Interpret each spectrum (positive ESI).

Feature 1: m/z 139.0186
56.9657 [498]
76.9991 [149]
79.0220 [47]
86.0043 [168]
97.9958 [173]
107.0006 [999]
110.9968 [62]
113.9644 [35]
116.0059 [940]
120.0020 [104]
Probably not a sample metabolite as such: calcium adduct ion, CaC4H7N2O+. A better scan would help confirm this. Estimated probability 0.91. Observed at 851 s.

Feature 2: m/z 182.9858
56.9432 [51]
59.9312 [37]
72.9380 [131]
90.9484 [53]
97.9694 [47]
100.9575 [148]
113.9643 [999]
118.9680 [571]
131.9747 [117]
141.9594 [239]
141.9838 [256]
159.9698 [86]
Probably not a sample metabolite as such: iron adduct ion, FeC5H7N2O2+. Estimated probability 0.93. Observed at 852 s.

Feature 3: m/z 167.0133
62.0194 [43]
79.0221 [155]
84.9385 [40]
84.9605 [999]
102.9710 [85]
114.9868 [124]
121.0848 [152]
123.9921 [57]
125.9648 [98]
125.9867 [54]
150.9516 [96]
Reads as inorganic or metal-containing ion. Estimated probability 0.80. Observed at 855 s.

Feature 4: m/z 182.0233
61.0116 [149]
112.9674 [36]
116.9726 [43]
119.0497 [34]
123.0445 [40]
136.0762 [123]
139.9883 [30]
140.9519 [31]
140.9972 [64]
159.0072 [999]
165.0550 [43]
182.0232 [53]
Reads as inorganic or metal-containing ion. A better scan would help confirm this. Estimated probability 0.75. Observed at 864 s.

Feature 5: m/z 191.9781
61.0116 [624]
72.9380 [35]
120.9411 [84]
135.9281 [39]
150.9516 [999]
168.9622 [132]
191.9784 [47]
Reads as inorganic or metal-containing ion. Estimated probability 0.80. Observed at 865 s.

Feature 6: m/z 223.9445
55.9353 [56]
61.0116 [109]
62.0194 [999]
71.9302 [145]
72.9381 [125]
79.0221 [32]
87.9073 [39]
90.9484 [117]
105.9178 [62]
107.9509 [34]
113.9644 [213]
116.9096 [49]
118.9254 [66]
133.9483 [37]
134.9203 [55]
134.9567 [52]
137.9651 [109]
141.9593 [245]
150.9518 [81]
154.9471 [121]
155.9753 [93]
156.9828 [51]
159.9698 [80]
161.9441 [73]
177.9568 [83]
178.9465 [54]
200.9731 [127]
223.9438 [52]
Reads as inorganic or metal-containing ion. Estimated probability 0.80. Observed at 873 s.

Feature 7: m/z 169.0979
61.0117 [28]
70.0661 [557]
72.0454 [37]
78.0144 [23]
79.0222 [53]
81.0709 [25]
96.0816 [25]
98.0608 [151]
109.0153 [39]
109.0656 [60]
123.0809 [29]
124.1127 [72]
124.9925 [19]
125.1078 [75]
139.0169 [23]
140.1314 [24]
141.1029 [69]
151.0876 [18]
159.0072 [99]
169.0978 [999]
[M+H]+ of C8H12N2O2; a weak lead is Cyclo(-Ala-Pro), CC1N=C(O)C2CCCN2C1=O or something close to it. Class: Carboxylic acids and derivatives. Estimated probability 0.51. Observed at 873 s.
Fragment ions: 70.0661 = C4H8N+ (C4H5NO2 lost); 72.0454 = C3H6NO+ (C5H7NO lost); 81.0709 = C6H9+ (C2H4N2O2 lost); 96.0816 = C6H10N+ (C2H3NO2 lost); 98.0608 = C5H8NO+ (C3H5NO lost); 109.0656 = C7H9O+ (CH4N2O lost); 125.1078 = C7H13N2+ (CO2 lost); 141.1029 = C7H13N2O+ (CO lost); 169.0978 = C8H13N2O2+ (precursor)
Candidates for C8H12N2O2 [M+H]+, with the chance of each: Cyclo(-Ala-Pro), CC1N=C(O)C2CCCN2C1=O: 39%; something else: 61%

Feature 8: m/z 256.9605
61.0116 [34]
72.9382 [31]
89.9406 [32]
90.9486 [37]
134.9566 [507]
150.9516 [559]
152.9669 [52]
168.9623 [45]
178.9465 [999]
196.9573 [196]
Reads as inorganic or metal-containing ion. Estimated probability 0.80. Observed at 873 s.

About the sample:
Source: Bifidobacterium longum
Instrument: Q Exactive
Extract: methanol-water 4:1
Strain: ATCC 15697
Method: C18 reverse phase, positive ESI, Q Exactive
Time: 18 h
Treatment: chemical mixture added
Dataset: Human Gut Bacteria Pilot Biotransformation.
